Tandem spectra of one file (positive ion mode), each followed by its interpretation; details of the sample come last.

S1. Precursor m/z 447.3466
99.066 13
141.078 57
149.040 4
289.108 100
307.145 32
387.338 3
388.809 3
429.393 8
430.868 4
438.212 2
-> Tentative composition C28H47O4+. This ion alone may not settle the call. Some main peaks are unassigned, so the spectrum may be mixed. Retention 4768 s.

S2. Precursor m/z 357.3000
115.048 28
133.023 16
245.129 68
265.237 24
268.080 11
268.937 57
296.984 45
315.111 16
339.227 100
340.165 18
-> Tentative composition C21H41O4+. A better scan would help confirm this. Some main peaks are unassigned, so the spectrum may be mixed. Retention 4794 s.

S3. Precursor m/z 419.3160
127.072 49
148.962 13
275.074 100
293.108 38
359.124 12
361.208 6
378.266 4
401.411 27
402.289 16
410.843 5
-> Tentative composition C26H43O4+. A better scan would help confirm this. Some main peaks are unassigned, so the spectrum may be mixed. Retention 4784 s.

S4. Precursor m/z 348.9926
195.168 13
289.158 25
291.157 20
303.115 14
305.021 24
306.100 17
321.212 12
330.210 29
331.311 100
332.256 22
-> Likely inorganic or metal-containing ion. A better scan would help confirm this. Estimated probability 0.78. Retention 4831 s.

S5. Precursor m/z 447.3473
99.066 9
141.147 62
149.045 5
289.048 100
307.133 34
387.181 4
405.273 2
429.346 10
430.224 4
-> Tentative composition C28H47O4+. A better scan would help confirm this. Some main peaks are unassigned, so the spectrum may be mixed. Retention 4900 s.

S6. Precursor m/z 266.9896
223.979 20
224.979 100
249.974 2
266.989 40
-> Likely inorganic or metal-containing ion. Estimated probability 0.80. Retention 4770 s.

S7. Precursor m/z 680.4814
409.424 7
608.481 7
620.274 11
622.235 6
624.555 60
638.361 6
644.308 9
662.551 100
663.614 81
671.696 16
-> Tentative composition C42H67NO4P+. This ion alone may not settle the call. Some main peaks are unassigned, so the spectrum may be mixed. Retention 4844 s.

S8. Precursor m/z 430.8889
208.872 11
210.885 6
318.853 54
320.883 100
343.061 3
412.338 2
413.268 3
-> Likely inorganic or metal-containing ion. Estimated probability 0.80. Retention 4838 s.

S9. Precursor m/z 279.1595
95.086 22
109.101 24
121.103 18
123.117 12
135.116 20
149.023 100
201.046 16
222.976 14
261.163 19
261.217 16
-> Ion C16H23O4+, likely [M+H]+ of C16H22O4; structure open. Likely class: Benzene and substituted derivatives. Estimated probability 0.76. Retention 4786 s.
Assigned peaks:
  149.023 C8H5O3+
  135.116 C10H15+
  123.117 C9H15+
  109.101 C8H13+
  95.086 C7H11+

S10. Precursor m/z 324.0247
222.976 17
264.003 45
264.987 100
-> Likely inorganic or metal-containing ion. A better scan would help confirm this. Estimated probability 0.78. Retention 4803 s.

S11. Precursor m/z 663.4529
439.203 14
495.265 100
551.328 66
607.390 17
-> Likely Tris(2,4-di-tert-butylphenyl)phosphate, CC(C)(C)c1ccc(OP(=O)(Oc2ccc(C(C)(C)C)cc2C(C)(C)C)Oc2ccc(C(C)(C)C)cc2C(C)(C)C)c(C(C)(C)C)c1 (C42H63O4P, [M+H]+). Likely class: Organic phosphoric acids and derivatives. Estimated probability 0.80. Retention 4768 s.
Assigned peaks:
  607.390 C38H56O4P+
  551.328 C34H48O4P+
  495.265 C30H40O4P+
  439.203 C26H32O4P+
Candidates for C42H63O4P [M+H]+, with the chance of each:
  Tris(2,4-di-tert-butylphenyl)phosphate, CC(C)(C)c1ccc(OP(=O)(Oc2ccc(C(C)(C)C)cc2C(C)(C)C)Oc2ccc(C(C)(C)C)cc2C(C)(C)C)c(C(C)(C)C)c1 (80%)
  tris(3,5-ditert-butylphenyl) phosphate, CC(C)(C)c1cc(OP(=O)(Oc2cc(C(C)(C)C)cc(C(C)(C)C)c2)Oc2cc(C(C)(C)C)cc(C(C)(C)C)c2)cc(C(C)(C)C)c1 (4%)
  something else (16%)

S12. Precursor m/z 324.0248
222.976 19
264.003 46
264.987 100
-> Losses from the precursor: C2H4O2 to 264.003. Tentative formulas, best first: C8H16KNO8P+, score 0.42. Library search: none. Retention 4870 s.

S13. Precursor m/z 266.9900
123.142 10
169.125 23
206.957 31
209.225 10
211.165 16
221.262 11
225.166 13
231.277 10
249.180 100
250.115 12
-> Likely inorganic or metal-containing ion. A better scan would help confirm this. Estimated probability 0.78. Retention 4836 s.

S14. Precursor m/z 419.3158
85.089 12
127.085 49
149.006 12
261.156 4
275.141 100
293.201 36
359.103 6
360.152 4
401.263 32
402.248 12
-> Tentative composition C26H43O4+. A better scan would help confirm this. Some main peaks are unassigned, so the spectrum may be mixed. Retention 4851 s.

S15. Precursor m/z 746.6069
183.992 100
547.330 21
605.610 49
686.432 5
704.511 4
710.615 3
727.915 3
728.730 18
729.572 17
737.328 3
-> Tentative composition C42H85NO7P+. Estimated probability 0.57. Retention 4761 s.
Assigned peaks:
  183.992 C7H5O4P+•

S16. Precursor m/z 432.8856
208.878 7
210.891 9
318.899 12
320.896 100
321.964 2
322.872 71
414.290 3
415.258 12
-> Likely inorganic or metal-containing ion. Estimated probability 0.80. Retention 4776 s.

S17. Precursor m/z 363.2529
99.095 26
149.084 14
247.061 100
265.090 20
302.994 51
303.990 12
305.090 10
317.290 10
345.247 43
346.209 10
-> Tentative composition C22H35O4+. Some main peaks are unassigned, so the spectrum may be mixed. Retention 4807 s.

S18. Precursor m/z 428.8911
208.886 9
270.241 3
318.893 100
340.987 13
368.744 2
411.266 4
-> Likely inorganic or metal-containing ion. Estimated probability 0.80. Retention 4798 s.

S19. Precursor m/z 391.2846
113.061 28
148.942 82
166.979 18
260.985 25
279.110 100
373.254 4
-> Tentative composition C24H39O4+. A better scan would help confirm this. Some main peaks are unassigned, so the spectrum may be mixed. Retention 4810 s.

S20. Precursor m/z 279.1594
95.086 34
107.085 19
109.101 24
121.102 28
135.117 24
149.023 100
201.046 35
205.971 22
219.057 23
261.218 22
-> Ion C16H23O4+, likely [M+H]+ of C16H22O4; structure open. Likely class: Benzene and substituted derivatives. Estimated probability 0.96. Retention 4853 s.
Assigned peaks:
  149.023 C8H5O3+
  135.117 C10H15+
  121.102 C9H13+
  109.101 C8H13+
  107.085 C8H11+
  95.086 C7H11+
Candidates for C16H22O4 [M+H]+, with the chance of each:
  Dibutyl phthalate, CCCCOC(=O)c1ccccc1C(=O)OCCCC (30%)
  Diisobutyl phthalate, CC(C)COC(=O)c1ccccc1C(=O)OCC(C)C (7%)
  something else (63%)

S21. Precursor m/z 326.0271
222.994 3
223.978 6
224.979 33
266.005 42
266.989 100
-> Likely inorganic or metal-containing ion. A better scan would help confirm this. Estimated probability 0.78. Retention 4811 s.

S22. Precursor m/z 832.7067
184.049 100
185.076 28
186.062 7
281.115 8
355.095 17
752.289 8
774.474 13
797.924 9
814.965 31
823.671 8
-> Tentative composition C48H97NO7P+. The selected precursor is its M+2 isotope peak. Estimated probability 0.72. Retention 4780 s.

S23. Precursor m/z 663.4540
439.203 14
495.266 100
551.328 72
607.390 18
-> Likely Tris(2,4-di-tert-butylphenyl)phosphate, CC(C)(C)c1ccc(OP(=O)(Oc2ccc(C(C)(C)C)cc2C(C)(C)C)Oc2ccc(C(C)(C)C)cc2C(C)(C)C)c(C(C)(C)C)c1 (C42H63O4P, [M+H]+). Likely class: Organic phosphoric acids and derivatives. Estimated probability 0.80. Retention 4834 s.
Assigned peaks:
  607.390 C38H56O4P+
  551.328 C34H48O4P+
  495.266 C30H40O4P+
  439.203 C26H32O4P+
Candidates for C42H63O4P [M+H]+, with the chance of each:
  Tris(2,4-di-tert-butylphenyl)phosphate, CC(C)(C)c1ccc(OP(=O)(Oc2ccc(C(C)(C)C)cc2C(C)(C)C)Oc2ccc(C(C)(C)C)cc2C(C)(C)C)c(C(C)(C)C)c1 (80%)
  tris(3,5-ditert-butylphenyl) phosphate, CC(C)(C)c1cc(OP(=O)(Oc2cc(C(C)(C)C)cc(C(C)(C)C)c2)Oc2cc(C(C)(C)C)cc(C(C)(C)C)c2)cc(C(C)(C)C)c1 (4%)
  something else (16%)

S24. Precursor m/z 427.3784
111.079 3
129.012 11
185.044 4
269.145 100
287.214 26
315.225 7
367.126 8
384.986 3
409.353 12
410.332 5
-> The ion is C26H51O4+. A better scan would help confirm this. Some main peaks are unassigned, so the spectrum may be mixed. Retention 4887 s.

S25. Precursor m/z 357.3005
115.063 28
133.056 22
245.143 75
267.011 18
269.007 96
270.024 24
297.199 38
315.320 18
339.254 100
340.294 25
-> Tentative composition C21H41O4+. A better scan would help confirm this. Some main peaks are unassigned, so the spectrum may be mixed. Retention 4863 s.

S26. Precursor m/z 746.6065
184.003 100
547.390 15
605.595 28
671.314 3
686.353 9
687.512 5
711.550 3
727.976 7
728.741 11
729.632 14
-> Tentative composition C42H85NO7P+. Retention 4827 s.

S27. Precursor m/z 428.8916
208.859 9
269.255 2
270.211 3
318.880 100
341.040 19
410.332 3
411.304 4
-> The ion is C9H16Cl6O4P+. A better scan would help confirm this. Retention 4866 s.

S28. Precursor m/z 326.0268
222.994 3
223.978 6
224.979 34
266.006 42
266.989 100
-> Likely inorganic or metal-containing ion. A better scan would help confirm this. Estimated probability 0.78. Retention 4877 s.

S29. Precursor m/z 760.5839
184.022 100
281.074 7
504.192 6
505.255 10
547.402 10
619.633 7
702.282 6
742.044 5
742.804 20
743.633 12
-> Tentative composition C42H83NO8P+. Retention 4806 s.

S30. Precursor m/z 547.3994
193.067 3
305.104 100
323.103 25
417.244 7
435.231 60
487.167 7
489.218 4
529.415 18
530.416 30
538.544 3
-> The ion is C33H55O6+. A better scan would help confirm this. Some main peaks are unassigned, so the spectrum may be mixed. Retention 4803 s.

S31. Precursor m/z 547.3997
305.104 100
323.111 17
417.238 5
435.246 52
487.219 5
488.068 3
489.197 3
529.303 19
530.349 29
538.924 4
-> The ion is C33H55O6+. A better scan would help confirm this. Some main peaks are unassigned, so the spectrum may be mixed. Retention 4869 s.

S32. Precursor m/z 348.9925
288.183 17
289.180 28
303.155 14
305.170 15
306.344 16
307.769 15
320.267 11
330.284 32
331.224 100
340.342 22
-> Likely inorganic or metal-containing ion. A better scan would help confirm this. Estimated probability 0.78. Retention 4896 s.

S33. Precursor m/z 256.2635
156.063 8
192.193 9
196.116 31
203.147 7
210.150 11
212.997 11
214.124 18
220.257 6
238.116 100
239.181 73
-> Tentative composition C16H34NO+. Some main peaks are unassigned, so the spectrum may be mixed. Retention 4832 s.

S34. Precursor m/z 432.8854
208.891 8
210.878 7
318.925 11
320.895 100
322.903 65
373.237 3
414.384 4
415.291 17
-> Likely inorganic or metal-containing ion. A better scan would help confirm this. Estimated probability 0.78. Retention 4842 s.

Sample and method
Sample origin: Homo sapiens
Instrument: LTQ Orbitrap Velos
Material: cultured lung cells, lipid extract
Strain: Calu-3
Treatment: mock infection
Extract: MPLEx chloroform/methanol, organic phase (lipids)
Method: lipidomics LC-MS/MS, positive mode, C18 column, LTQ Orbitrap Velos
Time: 0 h
Study: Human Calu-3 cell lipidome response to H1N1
Keywords: omics, lipidomics, H7N9
